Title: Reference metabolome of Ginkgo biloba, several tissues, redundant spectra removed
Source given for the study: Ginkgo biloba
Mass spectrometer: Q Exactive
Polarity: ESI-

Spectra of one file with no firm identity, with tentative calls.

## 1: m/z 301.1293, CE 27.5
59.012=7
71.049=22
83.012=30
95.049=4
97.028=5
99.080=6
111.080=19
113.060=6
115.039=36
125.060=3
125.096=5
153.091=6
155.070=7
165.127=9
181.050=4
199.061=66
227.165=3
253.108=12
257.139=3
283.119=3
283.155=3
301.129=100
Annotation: Peaks explained: 253.108 C13H17O5-, 199.061 C9H11O5-, 181.050 C9H9O4-. Tentative composition C14H21O7-.

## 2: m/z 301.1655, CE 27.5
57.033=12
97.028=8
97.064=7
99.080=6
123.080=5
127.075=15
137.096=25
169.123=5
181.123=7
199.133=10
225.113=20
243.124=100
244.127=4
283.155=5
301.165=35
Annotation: Fragment formulas: 243.124 C12H19O5-, 225.113 C12H17O4-. C15H25O6-; most likely C15H26O6 as [M-H]-. No structure assigned.

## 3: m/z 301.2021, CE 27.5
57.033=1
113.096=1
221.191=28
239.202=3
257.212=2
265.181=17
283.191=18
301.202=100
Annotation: Peaks explained: 283.191 C16H27O4-, 265.181 C16H25O3-, 239.202 C15H27O2-, 221.191 C15H25O-. [M-H]- of C16H30O5; a weak lead is xi-8-Hydroxyhexadecanedioic acid, O=C(O)CCCCCCCC(O)CCCCCCC(=O)O or something close to it. Likely class: Fatty Acyls.
Ranked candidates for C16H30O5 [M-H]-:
- xi-8-Hydroxyhexadecanedioic acid, O=C(O)CCCCCCCC(O)CCCCCCC(=O)O, p=34%
- xi-7-Hydroxyhexadecanedioic acid, O=C(O)CCCCCCCCC(O)CCCCCC(=O)O, p=8%
- 5-hydroxyhexadecanedioic acid, O=C(O)CCCCCCCCCCC(O)CCCC(=O)O, p=5%
- none of these, p=53%

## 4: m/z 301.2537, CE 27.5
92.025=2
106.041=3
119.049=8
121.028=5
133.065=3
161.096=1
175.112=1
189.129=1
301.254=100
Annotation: C21H33O-; most likely C21H34O as [M-H]-. No structure assigned.

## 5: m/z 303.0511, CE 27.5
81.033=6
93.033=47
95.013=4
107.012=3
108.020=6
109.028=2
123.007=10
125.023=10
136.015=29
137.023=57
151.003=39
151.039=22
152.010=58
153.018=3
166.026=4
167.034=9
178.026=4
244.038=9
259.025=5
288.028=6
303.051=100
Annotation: Composition C15H11O7-; not identified further.

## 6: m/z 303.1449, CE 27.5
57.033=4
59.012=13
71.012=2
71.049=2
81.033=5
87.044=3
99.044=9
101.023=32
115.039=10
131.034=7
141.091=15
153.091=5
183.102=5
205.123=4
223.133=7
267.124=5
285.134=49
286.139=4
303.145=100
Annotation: Assigned ions: 285.134 C14H21O6-, 223.133 C13H19O3-. C14H23O7-; most likely C14H24O7 as [M-H]-. No structure assigned.

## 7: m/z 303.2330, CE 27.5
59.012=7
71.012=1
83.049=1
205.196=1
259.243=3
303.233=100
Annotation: Main product ions: 259.243 C19H31-, 205.196 C15H25-. Composition C20H31O2-; not identified further.

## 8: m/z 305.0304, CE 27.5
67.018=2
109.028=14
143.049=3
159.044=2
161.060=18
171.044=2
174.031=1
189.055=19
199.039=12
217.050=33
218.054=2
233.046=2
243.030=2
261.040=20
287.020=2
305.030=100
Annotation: Main product ions: 261.040 C13H9O6-, 217.050 C12H9O4-. C14H9O8-; most likely C14H10O8 as [M-H]-. No structure assigned.
Ranked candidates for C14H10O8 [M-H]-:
- O=C(O)CC1OC(=O)c2cc3c(cc21)C(=O)OC3CC(=O)O, p=38%
- none of these, p=62%

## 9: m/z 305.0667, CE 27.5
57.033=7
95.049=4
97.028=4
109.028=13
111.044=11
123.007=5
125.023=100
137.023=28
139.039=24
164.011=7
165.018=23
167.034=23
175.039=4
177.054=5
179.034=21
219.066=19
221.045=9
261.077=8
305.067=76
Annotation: Tentative composition C15H13O7-. The call may need more than this one scan.

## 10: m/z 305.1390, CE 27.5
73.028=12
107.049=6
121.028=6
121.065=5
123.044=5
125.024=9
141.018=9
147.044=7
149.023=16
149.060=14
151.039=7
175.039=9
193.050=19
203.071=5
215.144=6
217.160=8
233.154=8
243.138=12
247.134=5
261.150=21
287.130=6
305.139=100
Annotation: Fragment formulas: 261.150 C16H21O3-, 217.160 C15H21O-, 193.050 C10H9O4-, 125.024 C6H5O3-. Composition C17H21O5-; not identified further.

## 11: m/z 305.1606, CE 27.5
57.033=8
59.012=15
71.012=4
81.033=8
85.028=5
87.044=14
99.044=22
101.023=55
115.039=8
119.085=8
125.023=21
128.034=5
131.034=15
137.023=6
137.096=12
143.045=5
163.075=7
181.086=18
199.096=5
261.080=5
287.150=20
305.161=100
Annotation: Tentative composition C14H25O7-.

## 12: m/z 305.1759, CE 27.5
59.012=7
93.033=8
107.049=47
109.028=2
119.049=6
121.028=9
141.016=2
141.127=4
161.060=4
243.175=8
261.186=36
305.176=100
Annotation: Main product ions: 261.186 C17H25O2-, 243.175 C17H23O-. C18H25O4-; most likely C18H26O4 as [M-H]-. No structure assigned.

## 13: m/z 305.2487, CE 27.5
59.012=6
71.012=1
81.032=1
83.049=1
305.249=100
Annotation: C20H33O2-; most likely C20H34O2 as [M-H]-. No structure assigned.

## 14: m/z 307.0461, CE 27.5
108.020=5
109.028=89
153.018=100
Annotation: Composition C14H11O8-; not identified further.

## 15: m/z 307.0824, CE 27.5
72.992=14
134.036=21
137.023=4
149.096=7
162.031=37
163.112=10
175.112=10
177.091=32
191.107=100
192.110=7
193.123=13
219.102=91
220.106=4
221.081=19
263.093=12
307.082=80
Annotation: Main product ions: 263.093 C14H15O5-, 221.081 C12H13O4-, 219.102 C13H15O3-, 191.107 C12H15O2-. C15H15O7-; most likely C15H16O7 as [M-H]-. No structure assigned.
Ranked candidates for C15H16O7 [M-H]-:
- Ascolactone A, CCC(C)C(=O)C1(C)OC(=O)c2c1cc(O)c(C(=O)O)c2O, p=38%
- none of these, p=62%

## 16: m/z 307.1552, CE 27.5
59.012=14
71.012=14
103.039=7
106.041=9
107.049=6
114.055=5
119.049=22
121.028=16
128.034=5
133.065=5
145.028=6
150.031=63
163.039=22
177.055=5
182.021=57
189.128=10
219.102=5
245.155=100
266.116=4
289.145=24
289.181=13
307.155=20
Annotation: Fragment formulas: 289.145 C17H21O4-, 245.155 C16H21O2-. C17H23O5-; most likely C17H24O5 as [M-H]-. No structure assigned.

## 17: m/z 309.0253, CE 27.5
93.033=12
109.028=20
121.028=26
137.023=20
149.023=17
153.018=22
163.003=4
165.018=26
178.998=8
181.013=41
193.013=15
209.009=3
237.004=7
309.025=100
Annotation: Tentative composition C13H9O9-.

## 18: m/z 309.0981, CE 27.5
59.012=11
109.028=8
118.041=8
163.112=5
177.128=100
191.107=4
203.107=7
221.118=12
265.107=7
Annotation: Fragment formulas: 221.118 C13H17O3-, 191.107 C12H15O2-. C15H17O7-; most likely C15H18O7 as [M-H]-. No structure assigned.

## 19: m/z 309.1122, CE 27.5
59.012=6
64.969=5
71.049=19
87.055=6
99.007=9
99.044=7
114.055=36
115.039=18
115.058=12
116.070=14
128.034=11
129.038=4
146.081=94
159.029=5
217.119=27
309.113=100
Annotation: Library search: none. Candidate ion formulas, none certain: C14H18ClN4O2-, score 0.14.

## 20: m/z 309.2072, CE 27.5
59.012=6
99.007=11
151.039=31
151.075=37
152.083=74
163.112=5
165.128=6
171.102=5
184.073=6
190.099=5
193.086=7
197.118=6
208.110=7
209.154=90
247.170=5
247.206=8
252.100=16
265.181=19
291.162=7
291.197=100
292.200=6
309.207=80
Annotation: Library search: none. Formula: undetermined. Precursor loses H2O to 291.197.

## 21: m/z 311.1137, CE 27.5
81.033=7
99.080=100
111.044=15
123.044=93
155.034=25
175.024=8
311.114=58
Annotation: Tentative composition C15H19O7-.

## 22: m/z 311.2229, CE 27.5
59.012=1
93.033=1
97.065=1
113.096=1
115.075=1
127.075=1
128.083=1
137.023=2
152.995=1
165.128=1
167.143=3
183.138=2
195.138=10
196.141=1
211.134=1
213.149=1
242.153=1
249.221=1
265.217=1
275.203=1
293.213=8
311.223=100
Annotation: Tentative composition C18H31O4-. The call may need more than this one scan.
